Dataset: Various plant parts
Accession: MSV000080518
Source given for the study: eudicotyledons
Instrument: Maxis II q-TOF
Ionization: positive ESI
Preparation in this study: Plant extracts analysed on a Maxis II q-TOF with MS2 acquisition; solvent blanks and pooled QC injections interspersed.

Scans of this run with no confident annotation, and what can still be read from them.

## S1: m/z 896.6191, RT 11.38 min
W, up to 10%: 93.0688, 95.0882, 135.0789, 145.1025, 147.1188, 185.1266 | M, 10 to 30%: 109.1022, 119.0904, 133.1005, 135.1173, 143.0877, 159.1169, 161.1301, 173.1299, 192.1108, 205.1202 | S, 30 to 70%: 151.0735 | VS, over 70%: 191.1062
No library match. No confident formula.

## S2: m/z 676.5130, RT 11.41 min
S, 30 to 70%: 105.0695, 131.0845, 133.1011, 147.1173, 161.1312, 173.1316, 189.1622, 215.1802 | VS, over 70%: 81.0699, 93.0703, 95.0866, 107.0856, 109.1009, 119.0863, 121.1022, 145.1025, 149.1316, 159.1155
Likely formula C40H66O7 ([M+NH4]+, ion C40H70NO7+). Estimated probability 0.71.
Peak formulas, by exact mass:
m/z 81.0699 C6H9+
m/z 93.0703 C7H9+
m/z 105.0695 C8H9+
m/z 107.0856 C8H11+
m/z 109.1009 C8H13+
m/z 119.0863 C9H11+
m/z 173.1316 C13H17+
m/z 215.1802 C16H23+

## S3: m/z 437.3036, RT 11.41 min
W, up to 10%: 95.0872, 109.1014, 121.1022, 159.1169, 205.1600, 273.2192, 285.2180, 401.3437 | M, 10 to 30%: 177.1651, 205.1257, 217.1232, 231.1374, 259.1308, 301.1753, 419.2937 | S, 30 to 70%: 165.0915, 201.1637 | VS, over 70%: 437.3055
Best ion formula, uncertain: C29H41O3+. Estimated probability 0.82.
Peak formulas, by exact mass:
m/z 109.1014 C8H13+
m/z 165.0915 C10H13O2+
m/z 201.1637 C15H21+
m/z 217.1232 C14H17O2+
m/z 231.1374 C15H19O2+
m/z 419.2937 C29H39O2+ (H2O lost)
m/z 437.3055 C29H41O3+ (precursor)

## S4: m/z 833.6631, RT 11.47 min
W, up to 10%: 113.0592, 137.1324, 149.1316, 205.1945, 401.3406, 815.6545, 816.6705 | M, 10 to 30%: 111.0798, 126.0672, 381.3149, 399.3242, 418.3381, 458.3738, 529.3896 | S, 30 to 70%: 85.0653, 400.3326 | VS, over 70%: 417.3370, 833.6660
Best ion formula, uncertain: C54H89O6+. Estimated probability 0.89.
Peak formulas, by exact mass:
m/z 85.0653 C5H9O+
m/z 111.0798 C7H11O+
m/z 113.0592 C6H9O2+
m/z 137.1324 C10H17+
m/z 205.1945 C15H25+
m/z 381.3149 C27H41O+
m/z 399.3242 C27H43O2+
m/z 400.3326 C27H44O2+•
m/z 401.3406 C27H45O2+
m/z 417.3370 C27H45O3+
m/z 458.3738 C30H50O3+•
m/z 529.3896 C33H53O5+
m/z 815.6545 C54H87O5+ (H2O lost)
m/z 833.6660 C54H89O6+ (precursor)

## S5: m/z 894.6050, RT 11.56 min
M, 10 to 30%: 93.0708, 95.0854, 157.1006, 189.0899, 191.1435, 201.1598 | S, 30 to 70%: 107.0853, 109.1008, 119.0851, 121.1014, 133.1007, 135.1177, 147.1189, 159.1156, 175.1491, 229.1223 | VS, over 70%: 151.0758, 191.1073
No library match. No confident formula. By mass alone: 157.1006 C12H13+, 151.0758 C9H11O2+, 119.0851 C9H11+, 109.1008 C8H13+, 107.0853 C8H11+, 95.0854 C7H11+.

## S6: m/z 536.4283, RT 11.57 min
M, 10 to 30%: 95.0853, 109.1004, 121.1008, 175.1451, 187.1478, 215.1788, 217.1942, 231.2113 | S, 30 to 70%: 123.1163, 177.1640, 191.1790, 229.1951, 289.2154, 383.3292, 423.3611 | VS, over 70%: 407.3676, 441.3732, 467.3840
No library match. No confident formula. By mass alone: 109.1004 C8H13+, 95.0853 C7H11+.

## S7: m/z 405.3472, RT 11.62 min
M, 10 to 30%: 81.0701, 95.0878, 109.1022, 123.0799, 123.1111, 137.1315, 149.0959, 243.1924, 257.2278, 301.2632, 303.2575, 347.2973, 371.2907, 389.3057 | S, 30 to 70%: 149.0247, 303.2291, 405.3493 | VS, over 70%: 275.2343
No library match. No confident formula. By mass alone: 149.0959 C10H13O+, 81.0701 C6H9+.

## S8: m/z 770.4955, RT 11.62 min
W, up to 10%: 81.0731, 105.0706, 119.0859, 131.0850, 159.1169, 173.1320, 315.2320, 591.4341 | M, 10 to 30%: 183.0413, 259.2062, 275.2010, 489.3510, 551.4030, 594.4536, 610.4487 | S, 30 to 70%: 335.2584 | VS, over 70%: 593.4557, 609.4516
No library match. No confident formula. By mass alone: 173.1320 C13H17+, 131.0850 C10H11+, 119.0859 C9H11+, 105.0706 C8H9+.

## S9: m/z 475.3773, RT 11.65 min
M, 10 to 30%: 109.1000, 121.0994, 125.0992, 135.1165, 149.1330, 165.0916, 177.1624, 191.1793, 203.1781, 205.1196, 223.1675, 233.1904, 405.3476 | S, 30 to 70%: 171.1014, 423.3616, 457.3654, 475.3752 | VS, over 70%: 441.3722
Composition C30H51O4+; not identified further.

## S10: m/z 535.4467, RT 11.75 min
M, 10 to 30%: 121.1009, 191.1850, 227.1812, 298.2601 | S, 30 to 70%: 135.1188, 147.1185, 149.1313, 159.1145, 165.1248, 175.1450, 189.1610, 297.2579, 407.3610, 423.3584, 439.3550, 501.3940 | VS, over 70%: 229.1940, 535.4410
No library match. No confident formula.

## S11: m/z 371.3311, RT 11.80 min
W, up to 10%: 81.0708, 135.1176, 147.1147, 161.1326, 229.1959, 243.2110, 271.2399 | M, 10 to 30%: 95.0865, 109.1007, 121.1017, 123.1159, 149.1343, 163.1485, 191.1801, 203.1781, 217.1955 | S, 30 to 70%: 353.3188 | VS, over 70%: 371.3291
Likely formula C26H42O ([M+H]+, ion C26H43O+). Estimated probability 0.78.
Peak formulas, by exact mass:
m/z 81.0708 C6H9+
m/z 95.0865 C7H11+
m/z 109.1007 C8H13+
m/z 191.1801 C14H23+
m/z 217.1955 C16H25+
m/z 229.1959 C17H25+
m/z 243.2110 C18H27+
m/z 353.3188 C26H41+ (H2O lost)
m/z 371.3291 C26H43O+ (precursor)

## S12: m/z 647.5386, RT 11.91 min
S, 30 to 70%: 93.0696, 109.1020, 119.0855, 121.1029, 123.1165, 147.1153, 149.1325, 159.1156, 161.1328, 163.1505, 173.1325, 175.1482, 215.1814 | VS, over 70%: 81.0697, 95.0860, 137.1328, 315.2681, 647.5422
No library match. Formula candidates: C44H71O3+ 0.84. Top candidate: [M+H]+ of C44H70O3. If C44H71O3+: peaks explained: 315.2681 C22H35O+, 173.1325 C13H17+, 137.1328 C10H17+, 119.0855 C9H11+, 109.1020 C8H13+, 95.0860 C7H11+, 93.0696 C7H9+, 81.0697 C6H9+.

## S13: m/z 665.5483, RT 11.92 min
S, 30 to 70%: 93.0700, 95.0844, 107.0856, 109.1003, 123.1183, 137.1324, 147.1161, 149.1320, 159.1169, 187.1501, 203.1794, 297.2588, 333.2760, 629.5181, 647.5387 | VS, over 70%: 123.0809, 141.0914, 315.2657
Best ion formula, uncertain: C44H73O4+. Estimated probability 0.58.
Peak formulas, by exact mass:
m/z 93.0700 C7H9+
m/z 107.0856 C8H11+
m/z 109.1003 C8H13+
m/z 123.0809 C8H11O+
m/z 137.1324 C10H17+
m/z 141.0914 C8H13O2+
m/z 297.2588 C22H33+
m/z 647.5387 C44H71O3+ (H2O lost)

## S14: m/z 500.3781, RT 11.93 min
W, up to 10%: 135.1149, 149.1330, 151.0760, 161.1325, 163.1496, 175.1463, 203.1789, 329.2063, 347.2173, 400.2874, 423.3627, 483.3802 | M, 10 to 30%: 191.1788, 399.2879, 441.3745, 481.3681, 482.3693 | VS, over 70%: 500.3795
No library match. No confident formula. Mass differences fit H2O to 482.3693. By mass alone: 151.0760 C9H11O2+.

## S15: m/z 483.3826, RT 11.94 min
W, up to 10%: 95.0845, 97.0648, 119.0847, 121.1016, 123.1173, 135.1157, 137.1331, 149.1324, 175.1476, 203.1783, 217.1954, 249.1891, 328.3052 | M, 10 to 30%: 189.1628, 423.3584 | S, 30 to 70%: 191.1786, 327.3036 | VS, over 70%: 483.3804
Likely formula C32H50O3 ([M+H]+, ion C32H51O3+). Estimated probability 0.79.
Peak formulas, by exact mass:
m/z 95.0845 C7H11+
m/z 97.0648 C6H9O+
m/z 119.0847 C9H11+
m/z 137.1331 C10H17+
m/z 189.1628 C14H21+
m/z 191.1786 C14H23+
m/z 217.1954 C16H25+
m/z 327.3036 C24H39+
m/z 483.3804 C32H51O3+ (precursor)
